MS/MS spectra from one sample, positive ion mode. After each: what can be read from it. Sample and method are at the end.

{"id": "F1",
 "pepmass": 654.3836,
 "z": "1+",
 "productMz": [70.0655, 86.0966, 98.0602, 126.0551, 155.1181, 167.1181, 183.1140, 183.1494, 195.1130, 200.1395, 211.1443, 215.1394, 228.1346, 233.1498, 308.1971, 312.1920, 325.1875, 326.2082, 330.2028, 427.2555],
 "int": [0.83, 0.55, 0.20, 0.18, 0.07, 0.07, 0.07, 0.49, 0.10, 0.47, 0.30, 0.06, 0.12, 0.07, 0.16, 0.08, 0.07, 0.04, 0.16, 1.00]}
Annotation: [M+H]+ of C30H51N7O9; a weak lead is CCC(C)C(NC(=O)C(N)CC(N)=O)C(=O)N1CCCC1C(=O)N1CCCC1C(=O)NC(CC(C)C)C(=O)NC(C(=O)O)C(C)O or something close to it. Class: Polypeptides. Elutes at 329 s.
Fragment ions: 427.2555 C20H35N4O6+; 330.2028 C15H28N3O5+; 325.1875 C15H25N4O4+; 312.1920 C15H26N3O4+; 308.1971 C16H26N3O3+; 233.1498 C10H21N2O4+; 228.1346 C10H18N3O3+; 215.1394 C10H19N2O3+; 211.1443 C11H19N2O2+; 200.1395 C9H18N3O2+; 195.1130 C10H15N2O2+; 183.1494 C10H19N2O+; 167.1181 C9H15N2O+; 155.1181 C8H15N2O+; 126.0551 C6H8NO2+; 98.0602 C5H8NO+; 86.0966 C5H12N+; 70.0655 C4H8N+
Ranked candidates for C30H51N7O9 [M+H]+: CCC(C)C(NC(=O)C(N)CC(N)=O)C(=O)N1CCCC1C(=O)N1CCCC1C(=O)NC(CC(C)C)C(=O)NC(C(=O)O)C(C)O, p=0.52; CC(C)CC(NC(=O)C1CCCN1C(=O)C1CCCN1C(=O)C(CC(C)C)NC(=O)C(N)CC(N)=O)C(=O)NC(C(=O)O)C(C)O, p=0.06; CCC(C)C(NC(=O)C1CCCN1C(=O)C1CCCN1C(=O)C(NC(=O)C(N)CC(N)=O)C(C)CC)C(=O)NC(C(=O)O)C(C)O (in silico), p=0.03; not listed, p=0.39

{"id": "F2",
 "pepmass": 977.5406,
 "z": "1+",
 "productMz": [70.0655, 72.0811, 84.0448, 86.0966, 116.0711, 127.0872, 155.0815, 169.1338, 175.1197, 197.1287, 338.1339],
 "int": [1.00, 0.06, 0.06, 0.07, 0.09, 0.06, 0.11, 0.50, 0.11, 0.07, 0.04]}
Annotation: Ion formula probably C44H73N12O13+. Elutes at 335 s.
Fragment ions: 197.1287 C10H17N2O2+; 175.1197 C6H15N4O2+; 169.1338 C9H17N2O+; 155.0815 C7H11N2O2+; 127.0872 C6H11N2O+; 116.0711 C5H10NO2+; 86.0966 C5H12N+; 84.0448 C4H6NO+; 72.0811 C4H10N+; 70.0655 C4H8N+

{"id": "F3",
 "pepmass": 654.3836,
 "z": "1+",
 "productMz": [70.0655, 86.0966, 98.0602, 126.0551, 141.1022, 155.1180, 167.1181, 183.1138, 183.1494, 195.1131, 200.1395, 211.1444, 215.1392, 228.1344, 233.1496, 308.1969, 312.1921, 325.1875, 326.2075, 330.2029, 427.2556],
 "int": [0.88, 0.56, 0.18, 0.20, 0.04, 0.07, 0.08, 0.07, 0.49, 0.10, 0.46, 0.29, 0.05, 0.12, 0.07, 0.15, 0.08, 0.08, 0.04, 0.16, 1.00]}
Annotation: [M+H]+ of C30H51N7O9; a weak lead is CCC(C)C(NC(=O)C(N)CC(N)=O)C(=O)N1CCCC1C(=O)N1CCCC1C(=O)NC(CC(C)C)C(=O)NC(C(=O)O)C(C)O or something close to it. Elutes at 335 s.
Fragment ions: 427.2556 C20H35N4O6+; 330.2029 C15H28N3O5+; 326.2075 C16H28N3O4+; 325.1875 C15H25N4O4+; 312.1921 C15H26N3O4+; 308.1969 C16H26N3O3+; 233.1496 C10H21N2O4+; 228.1344 C10H18N3O3+; 215.1392 C10H19N2O3+; 211.1444 C11H19N2O2+; 200.1395 C9H18N3O2+; 195.1131 C10H15N2O2+; 183.1494 C10H19N2O+; 183.1138 C9H15N2O2+; 167.1181 C9H15N2O+; 155.1180 C8H15N2O+; 141.1022 C7H13N2O+; 126.0551 C6H8NO2+; 98.0602 C5H8NO+; 86.0966 C5H12N+; 70.0655 C4H8N+
Ranked candidates for C30H51N7O9 [M+H]+: CCC(C)C(NC(=O)C(N)CC(N)=O)C(=O)N1CCCC1C(=O)N1CCCC1C(=O)NC(CC(C)C)C(=O)NC(C(=O)O)C(C)O, p=0.52; CC(C)CC(NC(=O)C1CCCN1C(=O)C1CCCN1C(=O)C(CC(C)C)NC(=O)C(N)CC(N)=O)C(=O)NC(C(=O)O)C(C)O, p=0.06; CCC(C)C(NC(=O)C1CCCN1C(=O)C1CCCN1C(=O)C(NC(=O)C(N)CC(N)=O)C(C)CC)C(=O)NC(C(=O)O)C(C)O (in silico), p=0.03; not listed, p=0.39

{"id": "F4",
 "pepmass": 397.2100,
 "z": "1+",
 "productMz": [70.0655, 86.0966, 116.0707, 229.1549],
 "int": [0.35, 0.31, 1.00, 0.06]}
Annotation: Ion C18H29N4O6+, likely [M+H]+ of C18H28N4O6; structure open. Elutes at 336 s.
Fragment ions: 229.1549 C11H21N2O3+; 116.0707 C5H10NO2+; 86.0966 C5H12N+; 70.0655 C4H8N+
Ranked candidates for C18H28N4O6 [M+H]+: CC(C)CC(NC(=O)CNC(=O)C1CCC(=O)N1)C(=O)N1CCCC1C(=O)O (in silico), p=0.14; CCC(C)C(NC(=O)CNC(=O)C1CCC(=O)N1)C(=O)N1CCCC1C(=O)O (in silico), p=0.06; not listed, p=0.80

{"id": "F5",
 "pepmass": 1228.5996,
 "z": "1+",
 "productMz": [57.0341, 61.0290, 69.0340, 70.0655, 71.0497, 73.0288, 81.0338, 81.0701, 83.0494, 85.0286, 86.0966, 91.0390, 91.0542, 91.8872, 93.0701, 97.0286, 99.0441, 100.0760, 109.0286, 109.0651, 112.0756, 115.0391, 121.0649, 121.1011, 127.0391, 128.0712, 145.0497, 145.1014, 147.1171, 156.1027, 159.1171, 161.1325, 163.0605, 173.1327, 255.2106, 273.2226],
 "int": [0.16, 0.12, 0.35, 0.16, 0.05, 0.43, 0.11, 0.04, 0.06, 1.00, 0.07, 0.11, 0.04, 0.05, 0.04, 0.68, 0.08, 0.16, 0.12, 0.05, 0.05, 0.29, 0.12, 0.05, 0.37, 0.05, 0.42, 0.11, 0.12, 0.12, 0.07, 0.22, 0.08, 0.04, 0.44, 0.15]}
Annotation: Ion C56H94NO28+, likely [M+NH4]+ of C56H90O28; structure open. Elutes at 327 s.
Fragment ions: 273.2226 C19H29O+; 255.2106 C19H27+; 173.1327 C13H17+; 163.0605 C6H11O5+; 161.1325 C12H17+; 159.1171 C12H15+; 156.1027 C8H14NO2+; 147.1171 C11H15+; 145.1014 C11H13+; 145.0497 C6H9O4+; 127.0391 C6H7O3+; 121.1011 C9H13+; 121.0649 C8H9O+; 115.0391 C5H7O3+; 109.0651 C7H9O+; 109.0286 C6H5O2+; 99.0441 C5H7O2+; 97.0286 C5H5O2+; 93.0701 C7H9+; 91.0542 C7H7+; 91.0390 C3H7O3+; 85.0286 C4H5O2+; 83.0494 C5H7O+; 81.0701 C6H9+; 81.0338 C5H5O+; 73.0288 C3H5O2+; 71.0497 C4H7O+; 69.0340 C4H5O+; 61.0290 C2H5O2+; 57.0341 C3H5O+

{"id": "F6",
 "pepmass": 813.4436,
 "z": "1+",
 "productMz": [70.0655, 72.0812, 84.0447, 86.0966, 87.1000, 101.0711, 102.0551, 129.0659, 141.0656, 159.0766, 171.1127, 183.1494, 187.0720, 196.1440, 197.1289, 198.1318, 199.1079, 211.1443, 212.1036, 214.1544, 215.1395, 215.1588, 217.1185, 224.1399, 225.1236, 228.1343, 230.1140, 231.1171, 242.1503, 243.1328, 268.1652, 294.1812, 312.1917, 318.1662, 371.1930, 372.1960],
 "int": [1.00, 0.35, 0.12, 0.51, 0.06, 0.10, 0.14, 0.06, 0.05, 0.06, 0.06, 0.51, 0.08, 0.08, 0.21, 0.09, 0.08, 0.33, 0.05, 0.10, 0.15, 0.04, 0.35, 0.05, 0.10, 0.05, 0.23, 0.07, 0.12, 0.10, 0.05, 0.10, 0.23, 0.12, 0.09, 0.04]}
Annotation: Low-mass fragments fit 171.1127 C8H15N2O2+, 159.0766 C6H11N2O3+, 141.0656 C6H9N2O2+, 129.0659 C5H9N2O2+, 102.0551 C4H8NO2+, 101.0711 C4H9N2O+, 86.0966 C5H12N+, 84.0447 C4H6NO+, 72.0812 C4H10N+, 70.0655 C4H8N+. Possible markers: 86.0966 (leucine or isoleucine immonium), 70.0655 (proline immonium). Elutes at 323 s.

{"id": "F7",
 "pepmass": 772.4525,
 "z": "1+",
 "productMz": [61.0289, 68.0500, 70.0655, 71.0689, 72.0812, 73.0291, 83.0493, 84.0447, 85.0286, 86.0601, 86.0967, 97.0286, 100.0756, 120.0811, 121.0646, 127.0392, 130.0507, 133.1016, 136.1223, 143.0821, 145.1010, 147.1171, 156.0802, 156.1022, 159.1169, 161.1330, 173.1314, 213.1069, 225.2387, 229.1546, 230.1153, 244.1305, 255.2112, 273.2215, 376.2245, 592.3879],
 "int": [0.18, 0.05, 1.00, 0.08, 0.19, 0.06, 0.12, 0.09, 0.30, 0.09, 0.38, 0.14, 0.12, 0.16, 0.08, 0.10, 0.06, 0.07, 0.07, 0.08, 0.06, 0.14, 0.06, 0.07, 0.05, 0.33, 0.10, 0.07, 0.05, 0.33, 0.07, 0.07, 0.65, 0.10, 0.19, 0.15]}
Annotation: Neutral losses: C6H12O6 to 592.3879. Low-mass fragments fit 161.1330 C12H17+, 159.1169 C12H15+, 156.1022 C8H14NO2+, 147.1171 C11H15+, 145.1010 C11H13+, 143.0821 C6H11N2O2+, 133.1016 C10H13+, 127.0392 C6H7O3+, 121.0646 C8H9O+, 120.0811 C8H10N+, 100.0756 C5H10NO+, 97.0286 C5H5O2+, 86.0967 C5H12N+, 86.0601 C4H8NO+, 85.0286 C4H5O2+, 84.0447 C4H6NO+, 83.0493 C5H7O+, 72.0812 C4H10N+, 70.0655 C4H8N+, 68.0500 C4H6N+, 61.0289 C2H5O2+. Possible markers: 120.0811 (phenylalanine immonium), 86.0967 (leucine or isoleucine immonium), 70.0655 (proline immonium). Elutes at 329 s.

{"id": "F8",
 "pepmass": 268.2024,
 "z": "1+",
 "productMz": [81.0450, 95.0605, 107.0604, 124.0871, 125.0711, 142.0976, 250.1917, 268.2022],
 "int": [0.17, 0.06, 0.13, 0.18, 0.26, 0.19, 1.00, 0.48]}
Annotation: Tentatively CCCCCCCC(=O)NC(CO)Cc1cnc[nH]1 (C14H25N3O2, [M+H]+). Class: Fatty Acyls. Elutes at 325 s.
Fragment ions: 268.2022 C14H26N3O2+ (precursor); 250.1917 C14H24N3O+; 142.0976 C6H12N3O+; 125.0711 C6H9N2O+; 124.0871 C6H10N3+; 107.0604 C6H7N2+; 95.0605 C5H7N2+; 81.0450 C4H5N2+
Ranked candidates for C14H25N3O2 [M+H]+: CCCCCCCC(=O)NC(CO)Cc1cnc[nH]1, p=0.63; not listed, p=0.37

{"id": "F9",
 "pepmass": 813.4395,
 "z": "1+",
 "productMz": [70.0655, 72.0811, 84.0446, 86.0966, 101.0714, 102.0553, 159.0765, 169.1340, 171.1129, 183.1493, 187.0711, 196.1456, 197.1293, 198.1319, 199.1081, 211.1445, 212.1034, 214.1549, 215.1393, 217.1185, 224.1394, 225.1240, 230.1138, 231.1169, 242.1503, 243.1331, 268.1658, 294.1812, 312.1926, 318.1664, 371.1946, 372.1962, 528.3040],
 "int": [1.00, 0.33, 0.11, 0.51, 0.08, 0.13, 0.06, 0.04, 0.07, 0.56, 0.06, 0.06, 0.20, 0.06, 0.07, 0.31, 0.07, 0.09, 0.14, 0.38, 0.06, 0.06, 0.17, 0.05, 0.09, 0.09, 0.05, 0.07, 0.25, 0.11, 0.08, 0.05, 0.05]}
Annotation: Ion formula probably C36H61N8O13+. This scan alone may not settle the call. Elutes at 323 s.
Fragment ions: 528.3040 C24H42N5O8+; 372.1962 C25H26NO2+; 371.1946 C17H23N8O2+; 318.1664 C13H24N3O6+; 294.1812 C15H24N3O3+; 268.1658 C13H22N3O3+; 242.1503 C11H20N3O3+; 230.1138 C9H16N3O4+; 225.1240 C11H17N2O3+; 224.1394 C11H18N3O2+; 217.1185 C9H17N2O4+; 215.1393 C10H19N2O3+; 214.1549 C10H20N3O2+; 212.1034 C9H14N3O3+; 211.1445 C11H19N2O2+; 199.1081 C9H15N2O3+; 197.1293 C10H17N2O2+; 196.1456 C10H18N3O+; 187.0711 C7H11N2O4+; 183.1493 C10H19N2O+; 171.1129 C8H15N2O2+; 169.1340 C9H17N2O+; 159.0765 C6H11N2O3+; 102.0553 C4H8NO2+; 101.0714 C4H9N2O+; 86.0966 C5H12N+; 84.0446 C4H6NO+; 72.0811 C4H10N+; 70.0655 C4H8N+

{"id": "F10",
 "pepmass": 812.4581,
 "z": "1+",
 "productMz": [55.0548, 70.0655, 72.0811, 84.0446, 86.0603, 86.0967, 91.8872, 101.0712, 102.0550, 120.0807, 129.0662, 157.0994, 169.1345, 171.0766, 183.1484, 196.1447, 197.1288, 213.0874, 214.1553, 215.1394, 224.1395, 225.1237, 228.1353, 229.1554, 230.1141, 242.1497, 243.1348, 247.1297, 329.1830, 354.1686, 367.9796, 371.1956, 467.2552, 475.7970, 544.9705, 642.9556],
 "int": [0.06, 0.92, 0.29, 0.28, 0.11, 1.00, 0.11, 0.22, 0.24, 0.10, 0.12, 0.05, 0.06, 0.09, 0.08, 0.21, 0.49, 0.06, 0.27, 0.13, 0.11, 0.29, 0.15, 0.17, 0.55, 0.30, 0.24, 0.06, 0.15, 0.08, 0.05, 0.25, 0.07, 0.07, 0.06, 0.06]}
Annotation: Low-mass fragments fit 171.0766 C7H11N2O3+, 129.0662 C5H9N2O2+, 120.0807 C8H10N+, 102.0550 C4H8NO2+, 101.0712 C4H9N2O+, 86.0967 C5H12N+, 86.0603 C4H8NO+, 84.0446 C4H6NO+, 72.0811 C4H10N+, 70.0655 C4H8N+, 55.0548 C4H7+. Possible markers: 86.0967 (leucine or isoleucine immonium), 84.0446 (glutamate or glutamine fragment), 70.0655 (proline immonium). Elutes at 330 s.

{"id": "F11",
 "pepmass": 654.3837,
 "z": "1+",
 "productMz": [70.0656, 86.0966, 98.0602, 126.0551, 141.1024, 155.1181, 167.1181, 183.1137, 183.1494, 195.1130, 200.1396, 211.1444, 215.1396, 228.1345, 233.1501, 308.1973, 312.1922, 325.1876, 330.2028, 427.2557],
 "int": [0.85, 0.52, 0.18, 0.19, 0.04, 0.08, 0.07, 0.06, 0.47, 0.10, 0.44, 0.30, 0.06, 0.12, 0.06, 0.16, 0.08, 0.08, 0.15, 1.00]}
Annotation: [M+H]+ of C30H51N7O9; a weak lead is CCC(C)C(NC(=O)C(N)CC(N)=O)C(=O)N1CCCC1C(=O)N1CCCC1C(=O)NC(CC(C)C)C(=O)NC(C(=O)O)C(C)O or something close to it. Class: Polypeptides. Elutes at 324 s.
Fragment ions: 427.2557 C20H35N4O6+; 330.2028 C15H28N3O5+; 325.1876 C15H25N4O4+; 312.1922 C15H26N3O4+; 308.1973 C16H26N3O3+; 233.1501 C10H21N2O4+; 228.1345 C10H18N3O3+; 215.1396 C10H19N2O3+; 211.1444 C11H19N2O2+; 200.1396 C9H18N3O2+; 195.1130 C10H15N2O2+; 183.1494 C10H19N2O+; 183.1137 C9H15N2O2+; 167.1181 C9H15N2O+; 155.1181 C8H15N2O+; 141.1024 C7H13N2O+; 126.0551 C6H8NO2+; 98.0602 C5H8NO+; 86.0966 C5H12N+; 70.0656 C4H8N+
Ranked candidates for C30H51N7O9 [M+H]+: CCC(C)C(NC(=O)C(N)CC(N)=O)C(=O)N1CCCC1C(=O)N1CCCC1C(=O)NC(CC(C)C)C(=O)NC(C(=O)O)C(C)O, p=0.52; CC(C)CC(NC(=O)C1CCCN1C(=O)C1CCCN1C(=O)C(CC(C)C)NC(=O)C(N)CC(N)=O)C(=O)NC(C(=O)O)C(C)O, p=0.06; CCC(C)C(NC(=O)C1CCCN1C(=O)C1CCCN1C(=O)C(NC(=O)C(N)CC(N)=O)C(C)CC)C(=O)NC(C(=O)O)C(C)O (in silico), p=0.03; not listed, p=0.39

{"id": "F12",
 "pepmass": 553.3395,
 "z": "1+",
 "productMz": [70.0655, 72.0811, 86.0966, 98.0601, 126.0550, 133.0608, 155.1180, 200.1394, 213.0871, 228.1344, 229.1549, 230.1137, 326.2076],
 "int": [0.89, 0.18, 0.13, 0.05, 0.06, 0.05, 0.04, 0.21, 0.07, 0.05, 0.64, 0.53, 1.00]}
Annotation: Formula candidates: C31H45N4O5+ (score 0.13, explains 98%). Low-mass fragments fit 126.0550 C6H8NO2+, 86.0966 C5H12N+, 72.0811 C4H10N+, 70.0655 C4H8N+. Possible markers: 70.0655 (proline immonium). Elutes at 332 s.

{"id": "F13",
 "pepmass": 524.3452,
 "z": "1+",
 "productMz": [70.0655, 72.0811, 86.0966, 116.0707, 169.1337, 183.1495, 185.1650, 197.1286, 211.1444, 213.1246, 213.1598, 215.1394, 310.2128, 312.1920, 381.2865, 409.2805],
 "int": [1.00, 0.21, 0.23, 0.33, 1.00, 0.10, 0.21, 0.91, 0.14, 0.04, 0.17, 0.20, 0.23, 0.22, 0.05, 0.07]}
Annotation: [M+H]+ of C26H45N5O6; a weak lead is CC(C)CC(NC(=O)C(N)C(C)C)C(=O)N1CCCC1C(=O)NC(C(=O)N1CCCC1C(=O)O)C(C)C or something close to it. Elutes at 331 s.
Fragment ions: 409.2805 C21H37N4O4+; 381.2865 C20H37N4O3+; 312.1920 C15H26N3O4+; 310.2128 C16H28N3O3+; 215.1394 C10H19N2O3+; 213.1598 C11H21N2O2+; 213.1246 C10H17N2O3+; 211.1444 C11H19N2O2+; 197.1286 C10H17N2O2+; 185.1650 C10H21N2O+; 183.1495 C10H19N2O+; 169.1337 C9H17N2O+; 116.0707 C5H10NO2+; 86.0966 C5H12N+; 72.0811 C4H10N+; 70.0655 C4H8N+
Ranked candidates for C26H45N5O6 [M+H]+: CC(C)CC(NC(=O)C(N)C(C)C)C(=O)N1CCCC1C(=O)NC(C(=O)N1CCCC1C(=O)O)C(C)C, p=0.61; CCC(C)C(NC(=O)C(N)C(C)C)C(=O)N1CCCC1C(=O)NC(C(=O)N1CCCC1C(=O)O)C(C)C (in silico), p=0.03; not listed, p=0.36

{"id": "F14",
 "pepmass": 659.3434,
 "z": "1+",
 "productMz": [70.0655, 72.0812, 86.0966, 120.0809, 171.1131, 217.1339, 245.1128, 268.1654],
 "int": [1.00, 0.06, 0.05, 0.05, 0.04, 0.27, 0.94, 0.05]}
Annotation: [M+H]+ of C32H46N6O9; probably CC(NC(=O)C(N)C(C)C)C(=O)N1CCCC1C(=O)NC(Cc1ccccc1)C(=O)N1CCCC1C(=O)NC(CCC(=O)O)C(=O)O or a near isomer. Elutes at 326 s.
Fragment ions: 268.1654 C13H22N3O3+; 245.1128 C10H17N2O5+; 217.1339 C13H17N2O+; 171.1131 C8H15N2O2+; 120.0809 C8H10N+; 86.0966 C5H12N+; 72.0812 C4H10N+; 70.0655 C4H8N+
Ranked candidates for C32H46N6O9 [M+H]+: CC(NC(=O)C(N)C(C)C)C(=O)N1CCCC1C(=O)NC(Cc1ccccc1)C(=O)N1CCCC1C(=O)NC(CCC(=O)O)C(=O)O, p=0.74; not listed, p=0.26

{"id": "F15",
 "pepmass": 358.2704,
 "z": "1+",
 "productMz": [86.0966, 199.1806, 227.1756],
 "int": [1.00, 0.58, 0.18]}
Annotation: Ion C18H36N3O4+, likely [M+H]+ of C18H35N3O4; structure open. Elutes at 337 s.
Fragment ions: 227.1756 C12H23N2O2+; 199.1806 C11H23N2O+; 86.0966 C5H12N+
Ranked candidates for C18H35N3O4 [M+H]+: Leu-leu-leu, CC(C)CC(N)C(=O)NC(CC(C)C)C(=O)NC(CC(C)C)C(=O)O, p=0.15; Ile-Ile-Ile, CCC(C)C(N)C(=O)NC(C(=O)NC(C(=O)O)C(C)CC)C(C)CC, p=0.04; not listed, p=0.81

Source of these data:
Organism or sample type: Bacteroides thetaiotaomicron
Instrument: Q Exactive
Strain: VPI-5482
Extract: C18 SPE, methanol-water (1:1)
Treatment: Tomato extract
Method: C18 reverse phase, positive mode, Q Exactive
Time: 72 h
Medium: PSB
Study: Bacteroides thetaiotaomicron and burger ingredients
